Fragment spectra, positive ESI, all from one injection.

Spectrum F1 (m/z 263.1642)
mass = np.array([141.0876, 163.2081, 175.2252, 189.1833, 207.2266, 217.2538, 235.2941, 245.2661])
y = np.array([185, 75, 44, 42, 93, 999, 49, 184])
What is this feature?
Ion formula C16H23O3+; adduct and structure open. This scan alone may not settle the call. Much of the strong signal is not assigned to this ion. Retention 9.9 min.

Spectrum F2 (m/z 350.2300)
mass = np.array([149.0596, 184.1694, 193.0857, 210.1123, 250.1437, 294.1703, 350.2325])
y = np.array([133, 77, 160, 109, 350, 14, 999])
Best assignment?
Ion C20H32NO4+, likely [M+H]+ of C20H31NO4; structure open. Retention 9.9 min.
Structure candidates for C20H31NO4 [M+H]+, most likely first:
  CC(=O)c1ccc(OCC(O)CN2C(C)(C)CC(O)CC2(C)C)cc1 (15%)
  CC(=O)c1ccccc1OCC(O)CN1C(C)(C)CC(O)CC1(C)C (5%)
  none of these (80%)
Peaks:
  m/z 350.2325 C20H32NO4+ (precursor)
  m/z 294.1703 C16H24NO4+ loss of C4H8
  m/z 250.1437 C14H20NO3+
  m/z 210.1123 C11H16NO3+
  m/z 193.0857 C11H13O3+
  m/z 184.1694 C11H22NO+
  m/z 149.0596 C9H9O2+

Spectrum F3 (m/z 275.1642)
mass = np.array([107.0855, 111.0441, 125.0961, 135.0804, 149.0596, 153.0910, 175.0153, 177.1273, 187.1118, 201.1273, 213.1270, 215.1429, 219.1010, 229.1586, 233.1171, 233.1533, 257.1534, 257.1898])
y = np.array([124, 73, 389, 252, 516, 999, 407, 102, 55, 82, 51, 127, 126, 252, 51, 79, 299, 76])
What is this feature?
Mass differences fit H2O to 257.1534, CH2O2 to 229.1586, C4H8 to 219.1010, C2H4O2 to 215.1429. Small ions: 107.0855 C8H11+. Retention 9.9 min.

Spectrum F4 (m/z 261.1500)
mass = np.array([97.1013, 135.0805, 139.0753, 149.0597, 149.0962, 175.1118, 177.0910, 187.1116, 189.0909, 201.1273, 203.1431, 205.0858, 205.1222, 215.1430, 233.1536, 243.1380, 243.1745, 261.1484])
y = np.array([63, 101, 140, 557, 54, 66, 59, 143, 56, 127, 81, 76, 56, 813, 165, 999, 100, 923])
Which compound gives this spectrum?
Reads as calcium adduct ion (CaC13H23N3+). Retention 9.6 min.

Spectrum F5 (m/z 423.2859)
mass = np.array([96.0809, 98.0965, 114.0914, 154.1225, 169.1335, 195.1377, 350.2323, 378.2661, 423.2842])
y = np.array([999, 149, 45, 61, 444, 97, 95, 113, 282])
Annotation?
Mass differences fit CH3NO to 378.2661. Small ions: 98.0965 C6H12N+, 96.0809 C6H10N+. Tentative formulas, best first: C23H39N2O5+ 0.38. Retention 9.9 min.

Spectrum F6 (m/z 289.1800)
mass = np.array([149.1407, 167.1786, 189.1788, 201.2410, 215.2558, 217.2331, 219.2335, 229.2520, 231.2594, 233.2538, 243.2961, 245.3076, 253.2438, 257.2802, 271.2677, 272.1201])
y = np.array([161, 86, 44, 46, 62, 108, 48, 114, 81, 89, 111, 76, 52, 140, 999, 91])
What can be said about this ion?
Small ions: 167.1786 C12H23+, 149.1407 C5H17N4O+. Retention 9.6 min.

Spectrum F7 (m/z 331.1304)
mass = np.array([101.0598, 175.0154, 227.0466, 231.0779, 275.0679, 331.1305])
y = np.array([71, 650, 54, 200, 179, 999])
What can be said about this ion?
Best ion formula, uncertain: C15H24O6P+. Retention 9.8 min.
Structure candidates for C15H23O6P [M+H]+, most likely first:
  CCCCOP(=O)(OCC1(CO)COC1)Oc1ccccc1 (in silico) (15%)
  none of these (85%)
Peaks:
  m/z 331.1305 C15H24O6P+ (precursor)
  m/z 275.0679 C11H16O6P+ loss of C4H8
  m/z 231.0779 C10H16O4P+
  m/z 227.0466 C10H12O4P+
  m/z 175.0154 C6H8O4P+
  m/z 101.0598 C5H9O2+

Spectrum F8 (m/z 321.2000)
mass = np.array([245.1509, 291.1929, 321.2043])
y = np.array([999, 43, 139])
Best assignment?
Tentative formulas, best first: C14H29N2O6+ 0.26. Retention 9.7 min.

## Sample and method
Organism or sample type: Homo sapiens
Acquired on: LTQ Orbitrap Velos
This injection: time: 48 h; material: primary human airway epithelial cells; method: lipidomics LC-MS/MS positive mode, HSS T3 column, LTQ Orbitrap Velos; treatment: icMERS-CoV infection
Dataset: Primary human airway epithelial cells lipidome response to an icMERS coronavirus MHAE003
